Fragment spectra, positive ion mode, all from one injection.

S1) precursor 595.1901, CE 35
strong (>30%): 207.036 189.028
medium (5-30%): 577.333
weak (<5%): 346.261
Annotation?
Candidate ion formulas, none certain: C23H36N2O14P+ (score 0.29, explains 71%). Retention time: 2024 s.

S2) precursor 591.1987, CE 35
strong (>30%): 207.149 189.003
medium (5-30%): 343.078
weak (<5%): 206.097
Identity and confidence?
Candidate ion formulas, none certain: C22H36N2NaO15+ (score 0.15, explains 80%). Retention time: 2018 s.

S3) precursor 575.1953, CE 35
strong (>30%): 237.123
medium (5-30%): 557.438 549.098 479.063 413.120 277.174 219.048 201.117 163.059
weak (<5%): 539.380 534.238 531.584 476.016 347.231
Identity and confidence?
Candidate ion formulas, none certain: C30H31N4O6S+ (score 0.08, explains 48%). Retention time: 1992 s.

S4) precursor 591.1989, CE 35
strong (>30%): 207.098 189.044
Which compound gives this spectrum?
Candidate ion formulas, none certain: C22H36N2NaO15+ (score 0.27, explains 88%). Retention time: 2014 s.

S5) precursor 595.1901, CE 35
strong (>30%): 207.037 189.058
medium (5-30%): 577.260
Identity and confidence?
Candidate ion formulas, none certain: C29H36N2NaO6S2+ (score 0.13, explains 81%). Retention time: 2021 s.

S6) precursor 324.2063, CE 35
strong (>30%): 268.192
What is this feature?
Tentative composition C20H26N3O+. This scan alone may not settle the call. Retention time: 2005 s.

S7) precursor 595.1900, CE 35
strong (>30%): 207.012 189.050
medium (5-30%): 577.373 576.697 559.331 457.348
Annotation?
Candidate ion formulas, none certain: C28H32N2NaO11+ (score 0.16, explains 47%). Retention time: 2028 s.

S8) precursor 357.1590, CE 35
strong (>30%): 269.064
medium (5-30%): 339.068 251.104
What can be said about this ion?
Candidate ion formulas, none certain: C13H30N2O5PS+ (score 0.10, explains 30%). Retention time: 2079 s.

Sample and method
Listed for the study as a whole: Petroselinum crispum, blank sample
MS platform: LTQ-FT (Thermo Fisher Scientific)
Run details: cultivar: Paramount; organism: Petroselinum crispum; tissue: root; treatment: cultivation shelf grown, 15N labeled
Data set: LC-MS analysis of parsley
Accession: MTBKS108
